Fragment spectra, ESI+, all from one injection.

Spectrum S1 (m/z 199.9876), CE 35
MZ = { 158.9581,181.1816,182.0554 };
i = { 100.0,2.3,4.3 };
Reads as inorganic or metal-containing ion. A better scan would help confirm this. Retention time: 2625 s.

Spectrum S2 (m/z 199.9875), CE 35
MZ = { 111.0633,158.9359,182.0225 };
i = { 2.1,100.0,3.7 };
Reads as inorganic or metal-containing ion. Retention time: 2627 s.

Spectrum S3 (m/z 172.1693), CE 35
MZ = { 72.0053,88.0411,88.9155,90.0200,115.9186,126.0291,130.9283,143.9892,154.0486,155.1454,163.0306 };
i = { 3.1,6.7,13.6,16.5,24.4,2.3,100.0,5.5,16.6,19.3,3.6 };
Ion formula probably C10H22NO+. A better scan would help confirm this. Some main peaks are unassigned, so the spectrum may be mixed. Retention time: 2633 s.

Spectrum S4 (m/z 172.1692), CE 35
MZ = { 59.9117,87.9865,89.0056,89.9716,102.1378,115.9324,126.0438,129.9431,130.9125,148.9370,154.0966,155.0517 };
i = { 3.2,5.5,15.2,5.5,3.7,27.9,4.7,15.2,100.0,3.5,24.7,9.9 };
Ion formula probably C10H22NO+. Some main peaks are unassigned, so the spectrum may be mixed. Retention time: 2636 s.

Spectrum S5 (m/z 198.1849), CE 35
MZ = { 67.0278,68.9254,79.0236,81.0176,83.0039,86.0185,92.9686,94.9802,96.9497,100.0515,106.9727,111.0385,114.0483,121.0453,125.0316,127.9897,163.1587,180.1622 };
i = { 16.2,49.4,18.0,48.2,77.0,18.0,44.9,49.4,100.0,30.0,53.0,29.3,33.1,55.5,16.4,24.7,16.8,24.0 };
Ion formula probably C12H24NO+. Some main peaks are unassigned, so the spectrum may be mixed. Retention time: 2640 s.

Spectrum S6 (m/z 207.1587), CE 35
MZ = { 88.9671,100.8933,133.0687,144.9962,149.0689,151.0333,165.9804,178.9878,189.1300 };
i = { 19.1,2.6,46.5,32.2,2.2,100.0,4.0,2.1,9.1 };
Ion formula probably C10H23O4+. A better scan would help confirm this. Some main peaks are unassigned, so the spectrum may be mixed. Retention time: 2644 s.

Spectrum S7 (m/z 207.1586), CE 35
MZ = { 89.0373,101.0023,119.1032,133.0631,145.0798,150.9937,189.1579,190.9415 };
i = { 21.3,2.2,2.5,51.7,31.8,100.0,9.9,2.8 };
Ion formula probably C10H23O4+. A better scan would help confirm this. Some main peaks are unassigned, so the spectrum may be mixed. Retention time: 2646 s.

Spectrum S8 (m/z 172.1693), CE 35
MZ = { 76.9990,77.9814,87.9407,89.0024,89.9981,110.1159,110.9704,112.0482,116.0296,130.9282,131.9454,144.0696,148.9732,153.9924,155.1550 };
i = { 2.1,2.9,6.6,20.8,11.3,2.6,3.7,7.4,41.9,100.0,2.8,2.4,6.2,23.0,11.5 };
Ion formula probably C10H22NO+. Some main peaks are unassigned, so the spectrum may be mixed. The spectrum may be mixed. Retention time: 2659 s.

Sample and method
Instrument: LTQ-FT (Thermo Fisher Scientific)
Sample metadata: blank or medium control
Title: LC-MS analysis of parsley
